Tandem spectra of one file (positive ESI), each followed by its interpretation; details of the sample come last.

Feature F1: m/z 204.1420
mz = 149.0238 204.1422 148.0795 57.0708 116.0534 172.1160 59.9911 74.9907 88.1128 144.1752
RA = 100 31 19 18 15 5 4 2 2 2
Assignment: The ion is C10H22NOS+. Some main peaks are unassigned, so the spectrum may be mixed. Elutes at 1952 s.

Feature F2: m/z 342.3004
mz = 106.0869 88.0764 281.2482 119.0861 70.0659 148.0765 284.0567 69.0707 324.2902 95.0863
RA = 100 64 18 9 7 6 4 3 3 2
label = [C4H12NO2+] [C4H10NO+] [C18H33O2+ (C2H7NO lost)] [C9H11+] [C4H8N+] - - - - -
Assignment: C20H40NO3+; most likely C20H39NO3 as [M+H]+. No structure assigned. Likely class: Fatty Acyls. Confidence 0.98. Elutes at 1953 s.

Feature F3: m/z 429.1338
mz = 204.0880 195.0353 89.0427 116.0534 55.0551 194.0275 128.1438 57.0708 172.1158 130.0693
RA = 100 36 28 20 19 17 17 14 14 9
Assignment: Low-mass fragments fit 128.1438 C8H18N+, 57.0708 C4H9+, 55.0551 C4H7+. Formula: undetermined. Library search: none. Elutes at 1953 s.

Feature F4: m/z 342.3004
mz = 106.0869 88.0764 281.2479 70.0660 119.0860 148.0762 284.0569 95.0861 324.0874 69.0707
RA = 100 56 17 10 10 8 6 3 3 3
label = [C4H12NO2+] [C4H10NO+] [C18H33O2+ (C2H7NO lost)] [C4H8N+] [C9H11+] - - - - -
Assignment: C20H40NO3+; most likely C20H39NO3 as [M+H]+. No structure assigned. Likely class: Fatty Acyls. Confidence 0.98. Elutes at 1953 s.

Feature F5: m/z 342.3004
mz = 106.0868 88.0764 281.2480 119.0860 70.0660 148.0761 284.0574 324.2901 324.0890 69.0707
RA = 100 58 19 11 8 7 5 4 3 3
label = [C4H12NO2+] [C4H10NO+] [C18H33O2+ (C2H7NO lost)] [C9H11+] [C4H8N+] - - - - -
Assignment: C20H40NO3+; most likely C20H39NO3 as [M+H]+. No structure assigned. Likely class: Fatty Acyls. Confidence 0.97. Elutes at 1955 s.

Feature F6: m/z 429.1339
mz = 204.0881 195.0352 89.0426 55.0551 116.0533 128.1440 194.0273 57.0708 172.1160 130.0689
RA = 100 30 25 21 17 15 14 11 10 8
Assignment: Low-mass fragments fit 128.1440 C8H18N+, 57.0708 C4H9+, 55.0551 C4H7+. Formula: undetermined. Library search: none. Elutes at 1953 s.

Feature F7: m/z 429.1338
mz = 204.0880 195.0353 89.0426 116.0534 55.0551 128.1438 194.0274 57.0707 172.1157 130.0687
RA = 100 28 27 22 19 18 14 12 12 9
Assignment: Low-mass fragments fit 128.1438 C8H18N+, 57.0707 C4H9+, 55.0551 C4H7+. Formula: undetermined. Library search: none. Elutes at 1952 s.

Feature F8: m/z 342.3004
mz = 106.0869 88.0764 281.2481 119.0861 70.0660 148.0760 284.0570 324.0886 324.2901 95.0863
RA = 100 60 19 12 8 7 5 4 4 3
label = [C4H12NO2+] [C4H10NO+] [C18H33O2+ (C2H7NO lost)] [C9H11+] [C4H8N+] - - - - -
Assignment: C20H40NO3+; most likely C20H39NO3 as [M+H]+. No structure assigned. Confidence 0.97. Elutes at 1954 s.

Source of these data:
Source given for the study: environmental samples
Sample metadata: method: hydroxyl derivatization
Data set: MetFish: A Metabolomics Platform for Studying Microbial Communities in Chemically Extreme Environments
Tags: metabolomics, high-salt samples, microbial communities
